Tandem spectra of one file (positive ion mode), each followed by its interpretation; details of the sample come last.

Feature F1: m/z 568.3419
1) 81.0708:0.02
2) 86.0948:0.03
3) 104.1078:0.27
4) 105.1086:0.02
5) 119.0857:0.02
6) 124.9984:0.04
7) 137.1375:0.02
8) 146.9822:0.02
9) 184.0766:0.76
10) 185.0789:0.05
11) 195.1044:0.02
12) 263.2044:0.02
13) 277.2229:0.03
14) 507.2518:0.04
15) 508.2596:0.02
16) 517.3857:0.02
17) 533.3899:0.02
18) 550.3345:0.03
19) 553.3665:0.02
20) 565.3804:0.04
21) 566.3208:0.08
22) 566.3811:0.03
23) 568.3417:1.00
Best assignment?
A weak lead: LPC 22:6, C30H50NO7P, [M+H]+. A better scan would help confirm this. (p = 0.69). Retention time: 7.3 min.
Peak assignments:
  104.1078 C5H14NO+
  184.0766 C12H10NO+
  568.3417 C30H51NO7P+ precursor

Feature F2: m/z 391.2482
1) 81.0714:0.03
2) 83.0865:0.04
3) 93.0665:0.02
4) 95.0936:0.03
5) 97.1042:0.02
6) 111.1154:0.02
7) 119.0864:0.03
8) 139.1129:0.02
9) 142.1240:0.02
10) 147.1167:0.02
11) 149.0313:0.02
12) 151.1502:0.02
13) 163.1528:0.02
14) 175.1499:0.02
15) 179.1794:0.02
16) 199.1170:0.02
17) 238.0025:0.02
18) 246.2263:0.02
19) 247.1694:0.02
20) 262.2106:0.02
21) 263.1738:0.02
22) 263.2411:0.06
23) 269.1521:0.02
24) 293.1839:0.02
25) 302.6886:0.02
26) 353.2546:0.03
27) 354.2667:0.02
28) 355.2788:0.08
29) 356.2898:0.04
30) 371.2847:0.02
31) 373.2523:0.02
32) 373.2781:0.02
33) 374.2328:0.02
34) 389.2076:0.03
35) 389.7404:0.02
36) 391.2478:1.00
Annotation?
Best ion formula, uncertain: C23H35O5+. A better scan would help confirm this. Retention time: 7.3 min.

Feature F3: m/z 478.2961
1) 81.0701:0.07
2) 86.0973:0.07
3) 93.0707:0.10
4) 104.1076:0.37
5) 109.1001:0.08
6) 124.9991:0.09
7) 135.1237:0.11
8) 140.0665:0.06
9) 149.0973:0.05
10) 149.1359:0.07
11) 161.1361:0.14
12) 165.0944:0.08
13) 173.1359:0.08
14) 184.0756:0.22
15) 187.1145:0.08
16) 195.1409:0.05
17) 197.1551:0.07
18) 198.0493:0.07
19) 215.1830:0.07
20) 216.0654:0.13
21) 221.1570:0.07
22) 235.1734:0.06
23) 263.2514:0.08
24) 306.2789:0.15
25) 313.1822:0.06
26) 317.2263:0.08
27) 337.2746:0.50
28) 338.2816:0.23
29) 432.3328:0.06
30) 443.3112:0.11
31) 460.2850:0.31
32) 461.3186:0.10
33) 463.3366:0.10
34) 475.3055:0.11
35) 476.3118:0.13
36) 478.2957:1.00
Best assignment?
Best ion formula, uncertain: C23H45NO7P+. Likely class: Glycerophospholipids. (p = 0.75). Retention time: 7.3 min.
Peak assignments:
  81.0701 C6H9+
  86.0973 C5H12N+
  93.0707 C7H9+
  104.1076 C5H14NO+
  124.9991 C2H6O4P+
  149.0973 C10H13O+
  197.1551 C12H21O2+
  306.2789 C20H36NO+ loss of C3H9O6P
  313.1822 C20H25O3+ loss of C3H20NO4P
  317.2263 C17H34O3P+ loss of C6H11NO4
  337.2746 C21H37O3+ loss of C2H8NO4P
  338.2816 C17H41NO3P+ loss of C6H4O4
  460.2850 C23H43NO6P+ loss of H2O
  478.2957 C23H45NO7P+ precursor

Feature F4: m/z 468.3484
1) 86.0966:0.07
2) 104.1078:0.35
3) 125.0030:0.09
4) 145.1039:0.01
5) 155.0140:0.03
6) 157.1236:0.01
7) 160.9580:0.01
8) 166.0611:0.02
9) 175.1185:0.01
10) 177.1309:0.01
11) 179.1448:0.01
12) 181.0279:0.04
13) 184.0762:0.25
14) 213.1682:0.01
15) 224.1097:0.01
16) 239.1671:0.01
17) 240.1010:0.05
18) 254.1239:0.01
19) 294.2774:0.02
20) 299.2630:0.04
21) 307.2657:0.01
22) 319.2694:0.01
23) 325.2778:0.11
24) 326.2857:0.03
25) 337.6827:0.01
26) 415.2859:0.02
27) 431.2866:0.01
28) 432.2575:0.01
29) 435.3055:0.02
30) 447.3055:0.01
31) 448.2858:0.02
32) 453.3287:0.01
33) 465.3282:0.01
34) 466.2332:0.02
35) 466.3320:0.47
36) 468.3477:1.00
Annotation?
Composition C23H51NO6P+; not identified further. Retention time: 7.3 min.

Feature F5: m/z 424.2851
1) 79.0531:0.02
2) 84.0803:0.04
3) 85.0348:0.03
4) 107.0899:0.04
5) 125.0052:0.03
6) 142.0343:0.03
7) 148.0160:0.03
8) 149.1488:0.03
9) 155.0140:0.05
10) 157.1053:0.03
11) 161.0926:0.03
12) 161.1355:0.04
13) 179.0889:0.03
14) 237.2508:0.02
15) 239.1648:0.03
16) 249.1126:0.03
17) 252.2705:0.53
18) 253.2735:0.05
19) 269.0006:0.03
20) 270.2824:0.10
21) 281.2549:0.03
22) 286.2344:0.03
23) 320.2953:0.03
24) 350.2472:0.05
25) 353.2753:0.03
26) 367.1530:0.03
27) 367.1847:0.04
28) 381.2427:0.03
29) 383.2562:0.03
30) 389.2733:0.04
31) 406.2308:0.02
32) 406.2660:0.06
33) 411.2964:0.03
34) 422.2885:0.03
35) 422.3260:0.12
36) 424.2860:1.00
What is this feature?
Best ion formula, uncertain: C20H43NO6P+. (p = 0.61). Retention time: 7.4 min.
Peak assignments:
  84.0803 C5H10N+
  148.0160 C4H7NO3P+
  252.2705 C17H34N+ loss of C3H9O6P
  270.2824 C17H36NO+ loss of C3H7O5P
  350.2472 C17H37NO4P+ loss of C3H6O2
  381.2427 C18H38O6P+ loss of C2H5N
  383.2562 C18H40O6P+ loss of C2H3N
  424.2860 C20H43NO6P+ precursor

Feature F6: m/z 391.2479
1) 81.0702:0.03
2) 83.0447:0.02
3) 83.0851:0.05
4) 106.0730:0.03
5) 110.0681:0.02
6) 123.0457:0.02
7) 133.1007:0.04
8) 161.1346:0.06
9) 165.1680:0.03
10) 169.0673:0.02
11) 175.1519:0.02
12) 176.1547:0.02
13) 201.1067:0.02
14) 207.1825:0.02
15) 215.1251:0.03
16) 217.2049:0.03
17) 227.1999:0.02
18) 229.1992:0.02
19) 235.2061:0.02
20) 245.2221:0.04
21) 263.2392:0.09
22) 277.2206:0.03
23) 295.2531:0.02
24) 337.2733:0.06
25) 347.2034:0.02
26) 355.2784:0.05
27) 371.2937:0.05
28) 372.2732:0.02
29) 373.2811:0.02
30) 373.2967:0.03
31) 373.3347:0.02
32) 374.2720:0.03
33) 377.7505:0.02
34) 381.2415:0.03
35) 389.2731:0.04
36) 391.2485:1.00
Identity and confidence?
Best ion formula, uncertain: C23H35O5+. A better scan would help confirm this. Retention time: 7.4 min.

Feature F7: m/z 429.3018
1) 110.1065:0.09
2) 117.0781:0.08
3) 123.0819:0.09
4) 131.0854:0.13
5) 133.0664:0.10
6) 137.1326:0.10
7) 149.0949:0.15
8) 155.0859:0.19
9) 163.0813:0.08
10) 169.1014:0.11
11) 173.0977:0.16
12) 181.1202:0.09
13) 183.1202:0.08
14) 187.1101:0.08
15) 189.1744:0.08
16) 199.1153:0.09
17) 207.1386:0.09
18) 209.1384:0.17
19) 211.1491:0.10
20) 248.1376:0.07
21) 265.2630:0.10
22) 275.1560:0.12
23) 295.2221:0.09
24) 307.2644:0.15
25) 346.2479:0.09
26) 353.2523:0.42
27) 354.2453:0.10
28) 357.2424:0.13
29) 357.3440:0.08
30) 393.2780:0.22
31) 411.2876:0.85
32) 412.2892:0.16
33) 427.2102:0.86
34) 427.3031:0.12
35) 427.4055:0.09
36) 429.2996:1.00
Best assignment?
Best ion formula, uncertain: C27H41O4+. Retention time: 7.4 min.

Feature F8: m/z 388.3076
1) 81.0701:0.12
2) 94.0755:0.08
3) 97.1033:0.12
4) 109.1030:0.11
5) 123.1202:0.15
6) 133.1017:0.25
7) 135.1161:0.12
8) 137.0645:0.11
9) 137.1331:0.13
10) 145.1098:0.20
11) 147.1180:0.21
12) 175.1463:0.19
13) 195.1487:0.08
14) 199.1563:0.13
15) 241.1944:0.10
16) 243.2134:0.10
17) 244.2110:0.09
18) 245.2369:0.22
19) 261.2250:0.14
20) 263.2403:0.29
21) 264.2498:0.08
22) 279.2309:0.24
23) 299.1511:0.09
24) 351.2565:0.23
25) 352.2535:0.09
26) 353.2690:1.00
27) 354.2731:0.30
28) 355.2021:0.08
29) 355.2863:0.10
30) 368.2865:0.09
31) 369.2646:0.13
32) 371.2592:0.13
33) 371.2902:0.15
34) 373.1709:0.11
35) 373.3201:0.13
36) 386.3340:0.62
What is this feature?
Best ion formula, uncertain: C21H42NO5+. (p = 0.59). Retention time: 7.4 min.
Peak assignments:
  81.0701 C6H9+
  109.1030 C8H13+
  133.1017 C10H13+
  135.1161 C10H15+
  137.1331 C10H17+
  147.1180 C11H15+
  241.1944 C18H25+ loss of C3H17NO5
  243.2134 C18H27+ loss of C3H15NO5
  263.2403 C18H31O+ loss of C3H11NO4
  279.2309 C18H31O2+ loss of C3H11NO3
  353.2690 C21H37O4+ loss of H2O + NH3

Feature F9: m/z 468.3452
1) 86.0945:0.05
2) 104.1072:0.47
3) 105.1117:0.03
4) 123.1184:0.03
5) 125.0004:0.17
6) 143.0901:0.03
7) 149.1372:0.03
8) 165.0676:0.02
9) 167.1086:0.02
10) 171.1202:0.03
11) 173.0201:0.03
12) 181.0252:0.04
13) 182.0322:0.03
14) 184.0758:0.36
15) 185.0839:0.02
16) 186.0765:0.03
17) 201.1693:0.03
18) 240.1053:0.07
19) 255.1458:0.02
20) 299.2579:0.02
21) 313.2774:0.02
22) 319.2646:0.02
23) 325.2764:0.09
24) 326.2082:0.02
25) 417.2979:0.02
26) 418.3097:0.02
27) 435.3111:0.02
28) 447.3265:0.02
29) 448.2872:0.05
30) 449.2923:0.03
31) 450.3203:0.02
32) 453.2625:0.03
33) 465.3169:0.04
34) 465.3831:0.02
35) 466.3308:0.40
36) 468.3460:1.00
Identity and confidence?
A weak lead: LPC O-15:0, C23H50NO6P, [M+H]+. Retention time: 7.4 min.

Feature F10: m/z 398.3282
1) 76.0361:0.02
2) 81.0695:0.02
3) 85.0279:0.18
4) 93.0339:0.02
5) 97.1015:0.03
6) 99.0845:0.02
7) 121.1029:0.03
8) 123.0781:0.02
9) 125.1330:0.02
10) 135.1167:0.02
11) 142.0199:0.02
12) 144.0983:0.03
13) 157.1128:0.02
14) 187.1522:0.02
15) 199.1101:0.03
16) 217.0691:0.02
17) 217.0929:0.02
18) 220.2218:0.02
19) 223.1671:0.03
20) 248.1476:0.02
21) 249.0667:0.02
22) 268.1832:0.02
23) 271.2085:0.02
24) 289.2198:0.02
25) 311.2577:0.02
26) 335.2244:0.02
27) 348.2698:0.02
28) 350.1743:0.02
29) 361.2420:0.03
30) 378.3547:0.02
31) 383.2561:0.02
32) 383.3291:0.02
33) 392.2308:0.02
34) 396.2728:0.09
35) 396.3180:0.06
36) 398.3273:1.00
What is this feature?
Best ion formula, uncertain: C23H44NO4+. Retention time: 7.4 min.

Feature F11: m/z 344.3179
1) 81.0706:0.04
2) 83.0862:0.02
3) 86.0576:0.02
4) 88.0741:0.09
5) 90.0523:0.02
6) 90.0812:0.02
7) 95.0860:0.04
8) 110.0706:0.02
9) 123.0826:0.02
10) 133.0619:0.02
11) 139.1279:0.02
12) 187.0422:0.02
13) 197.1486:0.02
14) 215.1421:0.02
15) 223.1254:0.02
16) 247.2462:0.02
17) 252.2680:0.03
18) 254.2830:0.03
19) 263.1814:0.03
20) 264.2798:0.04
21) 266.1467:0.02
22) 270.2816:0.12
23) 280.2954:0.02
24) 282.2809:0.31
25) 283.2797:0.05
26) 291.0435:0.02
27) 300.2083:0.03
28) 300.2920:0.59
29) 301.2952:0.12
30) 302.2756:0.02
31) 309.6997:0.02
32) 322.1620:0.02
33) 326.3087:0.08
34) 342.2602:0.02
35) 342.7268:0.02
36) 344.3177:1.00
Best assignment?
Ion C20H42NO3+, likely [M+H]+ of C20H41NO3; structure open. (p = 0.70). Retention time: 7.4 min.
Possible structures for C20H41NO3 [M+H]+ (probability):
  4-(hydroxymethyl)-2-methyl-6-tetradecyl-1,3-oxazinan-5-ol, CCCCCCCCCCCCCCC1OC(C)NC(CO)C1O (0.10)
  something else (0.90)
Peak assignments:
  81.0706 C6H9+
  95.0860 C7H11+
  252.2680 C17H34N+ loss of C3H8O3
  270.2816 C17H36NO+ loss of C3H6O2
  282.2809 C18H36NO+ loss of C2H6O2
  300.2920 C18H38NO2+ loss of C2H4O
  326.3087 C20H40NO2+ loss of H2O
  344.3177 C20H42NO3+ precursor

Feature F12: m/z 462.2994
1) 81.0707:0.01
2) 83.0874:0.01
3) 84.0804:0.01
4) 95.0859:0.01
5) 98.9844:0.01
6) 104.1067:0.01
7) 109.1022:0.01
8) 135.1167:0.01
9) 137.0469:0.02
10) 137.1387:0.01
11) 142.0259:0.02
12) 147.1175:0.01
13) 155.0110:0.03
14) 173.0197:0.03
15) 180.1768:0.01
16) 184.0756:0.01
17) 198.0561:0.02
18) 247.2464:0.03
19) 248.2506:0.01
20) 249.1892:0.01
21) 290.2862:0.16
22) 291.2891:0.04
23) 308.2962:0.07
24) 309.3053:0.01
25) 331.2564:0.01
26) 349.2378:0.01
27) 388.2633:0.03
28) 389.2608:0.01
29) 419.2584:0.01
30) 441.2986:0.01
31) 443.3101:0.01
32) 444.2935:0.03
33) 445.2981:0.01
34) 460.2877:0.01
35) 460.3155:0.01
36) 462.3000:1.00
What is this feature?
Likely the lipid LPE O-18:3 (C23H44NO6P, [M+H]+). (p = 0.84). Retention time: 7.4 min.
Peak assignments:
  81.0707 C6H9+
  84.0804 C5H10N+
  95.0859 C7H11+
  98.9844 H4O4P+
  104.1067 C5H14NO+
  109.1022 C8H13+
  135.1167 C10H15+
  142.0259 C2H9NO4P+
  147.1175 C11H15+
  155.0110 C3H8O5P+
  180.1768 C12H22N+
  290.2862 C20H36N+ loss of C3H9O6P
  308.2962 C20H38NO+ loss of C3H7O5P
  388.2633 C20H39NO4P+ loss of C3H6O2
  419.2584 C21H40O6P+ loss of C2H5N
  444.2935 C23H43NO5P+ loss of H2O
  462.3000 C23H45NO6P+ precursor

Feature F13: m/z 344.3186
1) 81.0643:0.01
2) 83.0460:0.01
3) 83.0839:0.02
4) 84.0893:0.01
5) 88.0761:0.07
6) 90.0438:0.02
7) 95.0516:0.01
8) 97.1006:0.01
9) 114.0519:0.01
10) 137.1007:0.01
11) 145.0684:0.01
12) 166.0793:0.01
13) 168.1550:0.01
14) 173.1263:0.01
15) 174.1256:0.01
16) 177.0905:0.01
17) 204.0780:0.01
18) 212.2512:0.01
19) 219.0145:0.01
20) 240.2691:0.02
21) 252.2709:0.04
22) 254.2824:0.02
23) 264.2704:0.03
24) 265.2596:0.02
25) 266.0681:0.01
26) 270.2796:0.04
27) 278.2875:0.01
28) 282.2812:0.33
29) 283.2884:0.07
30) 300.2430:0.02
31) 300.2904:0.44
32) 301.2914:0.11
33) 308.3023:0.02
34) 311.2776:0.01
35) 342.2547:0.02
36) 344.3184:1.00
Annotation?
Ion C20H42NO3+, likely [M+H]+ of C20H41NO3; structure open. (p = 0.71). Retention time: 7.4 min.
Possible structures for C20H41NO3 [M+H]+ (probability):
  4-(hydroxymethyl)-2-methyl-6-tetradecyl-1,3-oxazinan-5-ol, CCCCCCCCCCCCCCC1OC(C)NC(CO)C1O (0.10)
  something else (0.90)
Peak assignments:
  88.0761 C4H10NO+
  240.2691 C16H34N+ loss of C4H8O3
  252.2709 C17H34N+ loss of C3H8O3
  264.2704 C18H34N+ loss of C2H8O3
  270.2796 C17H36NO+ loss of C3H6O2
  282.2812 C18H36NO+ loss of C2H6O2
  300.2904 C18H38NO2+ loss of C2H4O
  344.3184 C20H42NO3+ precursor

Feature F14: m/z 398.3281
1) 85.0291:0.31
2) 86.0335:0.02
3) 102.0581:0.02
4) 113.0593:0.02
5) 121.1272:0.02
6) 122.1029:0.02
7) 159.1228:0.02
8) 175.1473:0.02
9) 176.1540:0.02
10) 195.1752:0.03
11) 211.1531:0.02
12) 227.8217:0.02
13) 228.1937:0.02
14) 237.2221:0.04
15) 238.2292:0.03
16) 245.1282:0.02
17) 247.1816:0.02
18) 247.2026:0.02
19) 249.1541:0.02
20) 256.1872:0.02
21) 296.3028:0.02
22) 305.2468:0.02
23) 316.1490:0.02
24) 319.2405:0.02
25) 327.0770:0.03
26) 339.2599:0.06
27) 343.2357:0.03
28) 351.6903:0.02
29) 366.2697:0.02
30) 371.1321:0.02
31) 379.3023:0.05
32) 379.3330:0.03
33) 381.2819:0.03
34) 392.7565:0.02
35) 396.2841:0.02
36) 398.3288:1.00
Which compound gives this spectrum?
Best ion formula, uncertain: C23H44NO4+. Likely class: Fatty Acyls. (p = 0.88). Retention time: 7.4 min.
Peak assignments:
  85.0291 C4H5O2+
  113.0593 C6H9O2+
  195.1752 C13H23O+
  237.2221 C16H29O+ loss of C7H15NO3
  305.2468 C20H33O2+ loss of C3H11NO2
  398.3288 C23H44NO4+ precursor

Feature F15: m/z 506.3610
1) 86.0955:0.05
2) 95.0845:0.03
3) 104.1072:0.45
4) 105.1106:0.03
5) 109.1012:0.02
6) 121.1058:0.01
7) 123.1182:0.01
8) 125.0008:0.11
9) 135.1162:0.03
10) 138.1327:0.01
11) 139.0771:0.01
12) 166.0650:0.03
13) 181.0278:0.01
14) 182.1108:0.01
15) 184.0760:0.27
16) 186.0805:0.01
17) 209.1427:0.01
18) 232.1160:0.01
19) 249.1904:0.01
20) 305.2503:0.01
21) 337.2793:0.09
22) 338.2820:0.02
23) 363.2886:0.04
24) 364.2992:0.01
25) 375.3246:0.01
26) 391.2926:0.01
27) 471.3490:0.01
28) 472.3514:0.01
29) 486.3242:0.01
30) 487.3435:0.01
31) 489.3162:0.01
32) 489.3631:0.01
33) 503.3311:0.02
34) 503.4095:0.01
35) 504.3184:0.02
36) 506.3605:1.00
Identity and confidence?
Likely the lipid LPC O-18:2 (C26H52NO6P, [M+H]+). (p = 0.88). Retention time: 7.4 min.
Peak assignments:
  86.0955 C5H12N+
  104.1072 C5H14NO+
  125.0008 C2H6O4P+
  135.1162 C10H15+
  184.0760 C12H10NO+
  363.2886 C23H39O3+ loss of C3H14NO3P
  506.3605 C26H53NO6P+ precursor

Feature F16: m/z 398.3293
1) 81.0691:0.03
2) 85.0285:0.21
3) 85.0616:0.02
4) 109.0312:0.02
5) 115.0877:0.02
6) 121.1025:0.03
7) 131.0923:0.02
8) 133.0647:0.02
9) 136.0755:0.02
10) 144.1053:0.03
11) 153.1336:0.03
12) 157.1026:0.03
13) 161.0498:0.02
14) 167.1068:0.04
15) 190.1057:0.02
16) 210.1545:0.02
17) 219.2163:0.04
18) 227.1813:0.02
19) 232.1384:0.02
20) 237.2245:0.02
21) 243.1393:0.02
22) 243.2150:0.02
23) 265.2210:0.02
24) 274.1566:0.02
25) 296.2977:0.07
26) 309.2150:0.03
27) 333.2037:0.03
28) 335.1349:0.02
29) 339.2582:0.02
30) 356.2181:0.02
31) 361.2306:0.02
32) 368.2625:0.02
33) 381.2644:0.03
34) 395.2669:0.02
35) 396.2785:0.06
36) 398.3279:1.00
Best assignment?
Best ion formula, uncertain: C23H44NO4+. Likely class: Fatty Acyls. (p = 0.59). Retention time: 7.4 min.
Peak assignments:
  81.0691 C6H9+
  85.0285 C4H5O2+
  121.1025 C9H13+
  133.0647 C9H9O+
  136.0755 C8H10NO+
  157.1026 C12H13+
  167.1068 C10H15O2+
  237.2245 C16H29O+ loss of C7H15NO3
  296.2977 C19H38NO+ loss of C4H6O3
  398.3279 C23H44NO4+ precursor

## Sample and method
Sample origin: Mus musculus
Instrument: maXis
Preparation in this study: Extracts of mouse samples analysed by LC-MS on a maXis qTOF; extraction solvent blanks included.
Genotype: Cd8a knockout
Model: MUP-uPA
Study: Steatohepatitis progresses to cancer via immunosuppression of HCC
Keywords: HCC, NAFLD, NASH
Repository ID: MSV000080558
